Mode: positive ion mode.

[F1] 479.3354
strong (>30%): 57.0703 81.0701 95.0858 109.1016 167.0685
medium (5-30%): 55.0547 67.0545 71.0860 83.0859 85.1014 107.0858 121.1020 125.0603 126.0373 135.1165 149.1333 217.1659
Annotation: Small ions: 149.1333 C11H17+, 135.1165 C10H15+, 125.0603 C7H9O2+, 109.1016 C8H13+, 107.0858 C8H11+, 95.0858 C7H11+, 85.1014 C6H13+, 83.0859 C6H11+, 81.0701 C6H9+, 71.0860 C5H11+, 67.0545 C5H7+, 57.0703 C4H9+, 55.0547 C4H7+. Candidate ion formulas, none certain: C28H47O6+ 0.49. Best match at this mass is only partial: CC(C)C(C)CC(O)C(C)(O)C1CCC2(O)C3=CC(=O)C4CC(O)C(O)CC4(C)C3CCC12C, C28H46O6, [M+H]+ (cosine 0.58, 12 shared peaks). Retention 8.5 min.

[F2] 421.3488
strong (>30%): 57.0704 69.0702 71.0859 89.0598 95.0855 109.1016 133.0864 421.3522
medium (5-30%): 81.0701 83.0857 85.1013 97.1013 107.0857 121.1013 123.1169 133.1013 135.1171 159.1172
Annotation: Small ions: 159.1172 C12H15+, 135.1171 C10H15+, 123.1169 C9H15+, 109.1016 C8H13+, 107.0857 C8H11+, 97.1013 C7H13+, 95.0855 C7H11+, 89.0598 C4H9O2+, 85.1013 C6H13+, 83.0857 C6H11+, 81.0701 C6H9+, 71.0859 C5H11+, 69.0702 C5H9+, 57.0704 C4H9+. Retention 8.6 min.

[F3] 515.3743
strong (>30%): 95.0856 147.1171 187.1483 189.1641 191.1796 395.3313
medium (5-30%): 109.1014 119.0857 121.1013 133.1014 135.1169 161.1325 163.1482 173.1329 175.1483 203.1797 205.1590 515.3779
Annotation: Likely formula C32H50O5 ([M+H]+, ion C32H51O5+). Estimated probability 0.87. Retention 8.6 min.
Peak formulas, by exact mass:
515.3779 C32H51O5+ (precursor)
395.3313 C28H43O+
205.1590 C14H21O+
203.1797 C15H23+
191.1796 C14H23+
189.1641 C14H21+
187.1483 C14H19+
175.1483 C13H19+
173.1329 C13H17+
163.1482 C12H19+
161.1325 C12H17+
147.1171 C11H15+
135.1169 C10H15+
119.0857 C9H11+
109.1014 C8H13+
95.0856 C7H11+
Ranked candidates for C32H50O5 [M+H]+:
COC(=O)C12CCC(C(C)=O)C1C1CCC3C4(C)CCC(OC(C)=O)C(C)(C)C4CCC3(C)C1(C)CC2 (0.13)
not listed (0.87)

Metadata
Organism or sample type: Homo sapiens
Mass spectrometer: Q Exactive
Sample: method: C18 RP-UHPLC Q Exactive positive; extract: 90% methanol; material: feces; swab type: S3
Title: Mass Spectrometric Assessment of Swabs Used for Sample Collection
